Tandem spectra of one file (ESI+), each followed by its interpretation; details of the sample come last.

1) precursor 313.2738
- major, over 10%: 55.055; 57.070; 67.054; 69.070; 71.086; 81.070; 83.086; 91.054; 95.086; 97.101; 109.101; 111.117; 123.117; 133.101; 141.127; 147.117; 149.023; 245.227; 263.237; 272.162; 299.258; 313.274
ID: Ion formula C19H37O3+; adduct and structure open. Estimated probability 1.00. Eluted at 416 s.
Ranked candidates for C19H36O3 [M+H]+: CCCCCCCCC1OC1CCCCCCCC(=O)OC 11%; other 89%
Peak assignments: 55.055 = C4H7+; 57.070 = C4H9+; 67.054 = C5H7+; 69.070 = C5H9+; 71.086 = C5H11+; 81.070 = C6H9+; 83.086 = C6H11+; 91.054 = C7H7+; 95.086 = C7H11+; 97.101 = C7H13+; 109.101 = C8H13+; 111.117 = C8H15+; 123.117 = C9H15+; 133.101 = C10H13+; 141.127 = C9H17O+; 147.117 = C11H15+; 245.227 = C18H29+; 263.237 = C18H31O+; 299.258 = C18H35O3+; 313.274 = C19H37O3+ precursor

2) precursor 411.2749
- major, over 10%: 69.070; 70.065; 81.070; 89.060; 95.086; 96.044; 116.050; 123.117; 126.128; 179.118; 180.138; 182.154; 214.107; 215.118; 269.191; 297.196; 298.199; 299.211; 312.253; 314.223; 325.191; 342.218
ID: Fragments with one fitting formula: 126.128 C8H16N+, 123.117 C9H15+, 116.050 C8H6N+, 96.044 C5H6NO+, 95.086 C7H11+, 89.060 C4H9O2+, 81.070 C6H9+, 70.065 C4H8N+, 69.070 C5H9+. Formula: undetermined. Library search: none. Eluted at 416 s.

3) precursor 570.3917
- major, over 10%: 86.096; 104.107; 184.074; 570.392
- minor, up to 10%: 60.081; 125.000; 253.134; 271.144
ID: Tentative composition C31H57NO6P+. Estimated probability 0.61. Eluted at 416 s.
Peak assignments: 60.081 = C3H10N+; 86.096 = C5H12N+; 104.107 = C5H14NO+; 125.000 = C2H6O4P+; 184.074 = C5H15NO4P+; 570.392 = C31H57NO6P+ precursor

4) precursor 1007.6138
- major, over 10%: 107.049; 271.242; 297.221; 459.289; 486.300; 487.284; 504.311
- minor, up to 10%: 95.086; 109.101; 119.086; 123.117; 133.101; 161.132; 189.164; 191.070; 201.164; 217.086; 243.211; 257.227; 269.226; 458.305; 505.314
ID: Possibly a dimer of the ion at 504.311. Fragments with one fitting formula: 161.132 C12H17+, 133.101 C10H13+, 123.117 C9H15+, 109.101 C8H13+, 107.049 C7H7O+. Formula: undetermined. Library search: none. Eluted at 416 s.

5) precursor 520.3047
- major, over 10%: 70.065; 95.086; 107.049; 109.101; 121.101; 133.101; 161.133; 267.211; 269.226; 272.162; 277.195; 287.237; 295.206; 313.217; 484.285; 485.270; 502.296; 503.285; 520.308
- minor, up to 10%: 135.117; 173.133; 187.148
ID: Neutral losses: 2 H2O to 484.285. Candidate ion formulas, none certain: C32H42NO5+ (95% of fragment height). Under C32H42NO5+: assigned ions: 502.296 C32H40NO4+, 485.270 C32H37O4+, 484.285 C32H38NO3+, 313.217 C21H29O2+, 295.206 C21H27O+, 287.237 C20H31O+, 277.195 C21H25+, 269.226 C20H29+, 267.211 C20H27+, 187.148 C14H19+, 173.133 C13H17+, 161.133 C12H17+, 135.117 C10H15+, 133.101 C10H13+, 121.101 C9H13+, 109.101 C8H13+, 107.049 C7H7O+, 95.086 C7H11+, 70.065 C4H8N+. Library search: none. Eluted at 417 s.

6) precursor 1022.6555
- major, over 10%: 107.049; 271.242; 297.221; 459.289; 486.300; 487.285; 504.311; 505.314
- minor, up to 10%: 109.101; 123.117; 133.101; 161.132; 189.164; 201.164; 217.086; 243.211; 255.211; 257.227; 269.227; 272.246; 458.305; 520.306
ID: Fragments with one fitting formula: 161.132 C12H17+, 133.101 C10H13+, 123.117 C9H15+, 109.101 C8H13+, 107.049 C7H7O+. Formula: undetermined. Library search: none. Eluted at 417 s.

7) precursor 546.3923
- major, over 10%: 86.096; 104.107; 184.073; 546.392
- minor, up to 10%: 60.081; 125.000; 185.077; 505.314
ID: Tentatively the lipid LPC O-21:3 (C29H56NO6P, [M+H]+). A better scan would help confirm this. Estimated probability 0.70. Eluted at 417 s.
Peak assignments: 60.081 = C3H10N+; 86.096 = C5H12N+; 104.107 = C5H14NO+; 125.000 = C2H6O4P+; 184.073 = C5H15NO4P+; 546.392 = C29H57NO6P+ precursor

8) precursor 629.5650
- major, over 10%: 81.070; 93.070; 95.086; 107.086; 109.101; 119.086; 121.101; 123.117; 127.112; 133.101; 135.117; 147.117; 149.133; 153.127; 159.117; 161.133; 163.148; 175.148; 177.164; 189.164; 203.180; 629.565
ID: Candidate ion formulas, none certain: C45H73O+ (100% of fragment height). Top candidate: [M+H]+ of C45H72O. Under C45H73O+: fragments: 203.180 C15H23+, 189.164 C14H21+, 177.164 C13H21+, 175.148 C13H19+, 163.148 C12H19+, 161.133 C12H17+, 159.117 C12H15+, 153.127 C10H17O+, 149.133 C11H17+, 147.117 C11H15+, 135.117 C10H15+, 133.101 C10H13+, 127.112 C8H15O+, 123.117 C9H15+, 121.101 C9H13+, 119.086 C9H11+, 109.101 C8H13+, 107.086 C8H11+, 95.086 C7H11+, 93.070 C7H9+, 81.070 C6H9+. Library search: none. Eluted at 418 s.

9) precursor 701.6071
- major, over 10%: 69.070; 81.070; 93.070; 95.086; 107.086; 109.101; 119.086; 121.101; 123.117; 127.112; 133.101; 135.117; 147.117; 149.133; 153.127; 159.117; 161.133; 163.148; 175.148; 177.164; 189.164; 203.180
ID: Candidate ion formulas, none certain: C45H81O5+ (100% of fragment height). Top candidate: [M+H]+ of C45H80O5. Under C45H81O5+: main product ions: 203.180 C15H23+, 189.164 C14H21+, 177.164 C13H21+, 175.148 C13H19+, 163.148 C12H19+, 161.133 C12H17+, 159.117 C12H15+, 153.127 C10H17O+, 149.133 C11H17+, 147.117 C11H15+, 135.117 C10H15+, 133.101 C10H13+, 127.112 C8H15O+, 123.117 C9H15+, 121.101 C9H13+, 119.086 C9H11+, 109.101 C8H13+, 107.086 C8H11+, 95.086 C7H11+, 93.070 C7H9+, 81.070 C6H9+, 69.070 C5H9+. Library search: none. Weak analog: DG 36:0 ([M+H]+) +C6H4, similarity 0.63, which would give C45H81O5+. Eluted at 418 s.

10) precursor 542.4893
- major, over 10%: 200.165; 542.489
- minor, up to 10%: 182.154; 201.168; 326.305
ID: Tentative composition C31H64N3O4+. Estimated probability 0.58. Eluted at 419 s.
Peak assignments: 182.154 = C11H20NO+; 200.165 = C11H22NO2+; 326.305 = C20H40NO2+; 542.489 = C31H64N3O4+ precursor

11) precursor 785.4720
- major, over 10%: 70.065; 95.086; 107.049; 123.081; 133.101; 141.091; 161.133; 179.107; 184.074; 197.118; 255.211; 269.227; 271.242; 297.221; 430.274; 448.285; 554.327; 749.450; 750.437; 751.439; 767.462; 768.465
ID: Neutral losses: H2O to 767.462, 2 H2O to 749.450. Fragments with one fitting formula: 161.133 C12H17+, 141.091 C8H13O2+, 133.101 C10H13+, 123.081 C8H11O+, 107.049 C7H7O+, 95.086 C7H11+, 70.065 C4H8N+. Formula: undetermined. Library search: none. Eluted at 419 s.

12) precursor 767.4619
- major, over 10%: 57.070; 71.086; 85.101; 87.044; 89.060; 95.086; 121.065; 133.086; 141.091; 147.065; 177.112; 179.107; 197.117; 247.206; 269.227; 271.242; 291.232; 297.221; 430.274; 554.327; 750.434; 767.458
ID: Tentative composition C34H71O18+. The call may need more than this one scan. Estimated probability 0.53. Eluted at 419 s.
Ranked candidates for C34H70O18 [M+H]+: HO-PEG17-OH, OCCOCCOCCOCCOCCOCCOCCOCCOCCOCCOCCOCCOCCOCCOCCOCCOCCO 25%; other 75%
Peak assignments: 57.070 = C4H9+; 71.086 = C5H11+; 85.101 = C6H13+; 87.044 = C4H7O2+; 89.060 = C4H9O2+; 95.086 = C7H11+; 121.065 = C8H9O+; 133.086 = C6H13O3+; 141.091 = C8H13O2+; 147.065 = C6H11O4+; 177.112 = C8H17O4+; 179.107 = C11H15O2+; 197.117 = C11H17O3+; 247.206 = C17H27O+; 269.227 = C20H29+; 271.242 = C20H31+; 291.232 = C19H31O2+; 297.221 = C21H29O+; 767.458 = C34H71O18+ precursor

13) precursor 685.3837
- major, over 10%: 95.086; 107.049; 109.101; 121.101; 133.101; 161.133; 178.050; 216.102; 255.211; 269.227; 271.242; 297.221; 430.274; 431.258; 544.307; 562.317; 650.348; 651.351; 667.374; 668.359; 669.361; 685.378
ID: Neutral losses: H2O to 667.374, H2O + NH3 to 650.348. Fragments with one fitting formula: 161.133 C12H17+, 133.101 C10H13+, 121.101 C9H13+, 109.101 C8H13+, 107.049 C7H7O+, 95.086 C7H11+. Candidate ion formulas, none certain: C33H57N4O9S+ (92% of fragment height); C41H53N2O7+ (92% of fragment height). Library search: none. Eluted at 420 s.

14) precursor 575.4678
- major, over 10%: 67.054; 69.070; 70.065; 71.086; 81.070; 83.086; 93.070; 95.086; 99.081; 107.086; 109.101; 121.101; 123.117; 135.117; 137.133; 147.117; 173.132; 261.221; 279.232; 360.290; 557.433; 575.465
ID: Fragments with one fitting formula: 173.132 C13H17+, 147.117 C11H15+, 137.133 C10H17+, 135.117 C10H15+, 123.117 C9H15+, 121.101 C9H13+, 109.101 C8H13+, 107.086 C8H11+, 99.081 C6H11O+, 95.086 C7H11+, 93.070 C7H9+, 83.086 C6H11+, 81.070 C6H9+, 71.086 C5H11+, 70.065 C4H8N+, 69.070 C5H9+, 67.054 C5H7+. Formula: undetermined. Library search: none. Eluted at 420 s.

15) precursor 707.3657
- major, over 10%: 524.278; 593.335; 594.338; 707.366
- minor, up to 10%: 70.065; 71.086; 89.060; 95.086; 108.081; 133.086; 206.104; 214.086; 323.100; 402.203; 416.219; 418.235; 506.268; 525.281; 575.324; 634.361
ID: Fragments with one fitting formula: 133.086 C6H13O3+, 108.081 C7H10N+, 89.060 C4H9O2+, 71.086 C5H11+, 70.065 C4H8N+. Formula: undetermined. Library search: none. Eluted at 421 s.

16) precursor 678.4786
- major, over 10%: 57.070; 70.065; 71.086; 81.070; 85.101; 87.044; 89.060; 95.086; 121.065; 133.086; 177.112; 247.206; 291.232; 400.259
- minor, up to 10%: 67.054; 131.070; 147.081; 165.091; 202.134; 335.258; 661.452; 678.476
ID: [M+NH4]+ of C35H64O11; a weak lead is CCCCCCCCCc1ccc(OCCOCCOCCOCCOCCOCCOCCOCCOCCOCCO)cc1 or something close to it. Estimated probability 0.52. Eluted at 422 s.
Ranked candidates for C35H64O11 [M+NH4]+: CCCCCCCCCc1ccc(OCCOCCOCCOCCOCCOCCOCCOCCOCCOCCO)cc1 17%; CCCCCCC(C)(C)c1ccc(OCCOCCOCCOCCOCCOCCOCCOCCOCCOCCO)cc1 14%; CC(C)CC(C)CC(C)c1ccc(OCCOCCOCCOCCOCCOCCOCCOCCOCCOCCO)cc1 6%; other 63%
Peak assignments: 57.070 = C4H9+; 67.054 = C5H7+; 71.086 = C5H11+; 81.070 = C6H9+; 85.101 = C6H13+; 87.044 = C4H7O2+; 89.060 = C4H9O2+; 95.086 = C7H11+; 121.065 = C8H9O+; 131.070 = C6H11O3+; 133.086 = C6H13O3+; 147.081 = C10H11O+; 165.091 = C10H13O2+; 177.112 = C8H17O4+; 247.206 = C17H27O+; 291.232 = C19H31O2+; 335.258 = C21H35O3+; 661.452 = C35H65O11+; 678.476 = C35H68NO11+ precursor

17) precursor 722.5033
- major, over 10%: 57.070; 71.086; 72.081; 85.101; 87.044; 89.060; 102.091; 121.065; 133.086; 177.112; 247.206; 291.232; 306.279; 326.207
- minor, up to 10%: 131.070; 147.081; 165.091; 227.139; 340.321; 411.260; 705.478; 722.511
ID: [M+NH4]+ of C37H68O12; a weak lead is CCCCCCCCCc1ccc(OCCOCCOCCOCCOCCOCCOCCOCCOCCOCCOCCO)cc1 or something close to it. Class: Phenol ethers. Estimated probability 0.52. Eluted at 422 s.
Ranked candidates for C37H68O12 [M+NH4]+: CCCCCCCCCc1ccc(OCCOCCOCCOCCOCCOCCOCCOCCOCCOCCOCCO)cc1 37%; CCCCCCC(C)(C)c1ccc(OCCOCCOCCOCCOCCOCCOCCOCCOCCOCCOCCO)cc1 11%; CCC(C)CCC(CC)c1ccc(OCCOCCOCCOCCOCCOCCOCCOCCOCCOCCOCCO)cc1 6%; other 46%
Peak assignments: 57.070 = C4H9+; 71.086 = C5H11+; 85.101 = C6H13+; 87.044 = C4H7O2+; 89.060 = C4H9O2+; 121.065 = C8H9O+; 131.070 = C6H11O3+; 133.086 = C6H13O3+; 147.081 = C10H11O+; 165.091 = C10H13O2+; 177.112 = C8H17O4+; 247.206 = C17H27O+; 291.232 = C19H31O2+; 306.279 = C20H36NO+; 340.321 = C21H42NO2+; 411.260 = C19H39O9+; 705.478 = C37H69O12+; 722.511 = C37H72NO12+ precursor

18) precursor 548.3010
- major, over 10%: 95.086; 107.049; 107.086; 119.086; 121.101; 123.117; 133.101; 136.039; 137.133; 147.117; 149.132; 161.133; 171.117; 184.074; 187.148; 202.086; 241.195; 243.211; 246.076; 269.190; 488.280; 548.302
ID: Neutral losses: C2H4O2 to 488.280. Candidate ion formulas, none certain: C33H42NO6+ (100% of fragment height). Under C33H42NO6+: fragments: 488.280 C31H38NO4+, 269.190 C19H25O+, 246.076 C13H12NO4+, 243.211 C18H27+, 241.195 C18H25+, 202.086 C12H12NO2+, 187.148 C14H19+, 171.117 C13H15+, 161.133 C12H17+, 149.132 C11H17+, 147.117 C11H15+, 137.133 C10H17+, 136.039 C7H6NO2+, 133.101 C10H13+, 123.117 C9H15+, 121.101 C9H13+, 119.086 C9H11+, 107.086 C8H11+, 107.049 C7H7O+, 95.086 C7H11+. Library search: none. Eluted at 423 s.

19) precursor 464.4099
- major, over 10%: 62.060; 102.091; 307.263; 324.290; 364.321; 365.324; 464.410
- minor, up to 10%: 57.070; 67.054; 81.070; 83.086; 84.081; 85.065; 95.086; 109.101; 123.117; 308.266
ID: Likely formula C29H53NO3 ([M+H]+, ion C29H54NO3+). Class: Fatty Acyls. Estimated probability 0.82. Eluted at 423 s.
Ranked candidates for C29H53NO3 [M+H]+: CCCCCC=CCC=CCCCCCCCC(=O)OCCN1C(C)(C)CC(O)CC1(C)C (in silico) 20%; other 80%
Peak assignments: 57.070 = C4H9+; 62.060 = C2H8NO+; 67.054 = C5H7+; 81.070 = C6H9+; 83.086 = C6H11+; 84.081 = C5H10N+; 85.065 = C5H9O+; 95.086 = C7H11+; 102.091 = C5H12NO+; 109.101 = C8H13+; 123.117 = C9H15+; 307.263 = C20H35O2+; 324.290 = C20H38NO2+; 364.321 = C23H42NO2+; 464.410 = C29H54NO3+ precursor

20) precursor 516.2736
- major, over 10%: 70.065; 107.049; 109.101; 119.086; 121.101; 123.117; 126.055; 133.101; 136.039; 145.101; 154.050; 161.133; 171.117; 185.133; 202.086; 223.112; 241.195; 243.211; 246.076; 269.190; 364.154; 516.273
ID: Fragments with one fitting formula: 171.117 C13H15+, 161.133 C12H17+, 154.050 C7H8NO3+, 145.101 C11H13+, 133.101 C10H13+, 126.055 C6H8NO2+, 123.117 C9H15+, 121.101 C9H13+, 119.086 C9H11+, 109.101 C8H13+, 107.049 C7H7O+, 70.065 C4H8N+. Candidate ion formulas, none certain: C32H38NO5+ (100% of fragment height). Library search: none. Eluted at 423 s.

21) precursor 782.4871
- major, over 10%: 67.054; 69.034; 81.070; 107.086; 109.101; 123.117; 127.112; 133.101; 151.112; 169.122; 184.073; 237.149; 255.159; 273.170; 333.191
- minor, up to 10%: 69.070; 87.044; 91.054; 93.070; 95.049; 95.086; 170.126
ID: Fragments with one fitting formula: 169.122 C10H17O2+, 151.112 C10H15O+, 133.101 C10H13+, 127.112 C8H15O+, 123.117 C9H15+, 109.101 C8H13+, 107.086 C8H11+, 95.086 C7H11+, 95.049 C6H7O+, 93.070 C7H9+, 91.054 C7H7+, 87.044 C4H7O2+, 81.070 C6H9+, 69.070 C5H9+, 69.034 C4H5O+, 67.054 C5H7+. Formula: undetermined. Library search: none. Eluted at 424 s.

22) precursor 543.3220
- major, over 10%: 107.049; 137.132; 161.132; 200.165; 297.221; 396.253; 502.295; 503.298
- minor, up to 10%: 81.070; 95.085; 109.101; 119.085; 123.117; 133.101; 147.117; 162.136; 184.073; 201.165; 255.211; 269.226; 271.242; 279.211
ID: Candidate ion formulas, none certain: C34H43N2O4+ (88% of fragment height). Top candidate: [M+H]+ of C34H42N2O4. Under C34H43N2O4+: fragment formulas: 502.295 C32H40NO4+, 396.253 C25H34NO3+, 297.221 C21H29O+, 279.211 C21H27+, 271.242 C20H31+, 269.226 C20H29+, 255.211 C19H27+, 201.165 C15H21+, 200.165 C11H22NO2+, 161.132 C12H17+, 147.117 C11H15+, 137.132 C10H17+, 133.101 C10H13+, 123.117 C9H15+, 119.085 C9H11+, 109.101 C8H13+, 107.049 C7H7O+, 95.085 C7H11+, 81.070 C6H9+. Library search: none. Eluted at 425 s.

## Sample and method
Organism listed for the study: Alternaria
MS platform: Q Exactive
Method: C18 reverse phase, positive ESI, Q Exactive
Material: fungal culture extract
Time: 3 weeks
Extract: ethyl acetate
Study: Chemical and Genetic Fungal Diversity
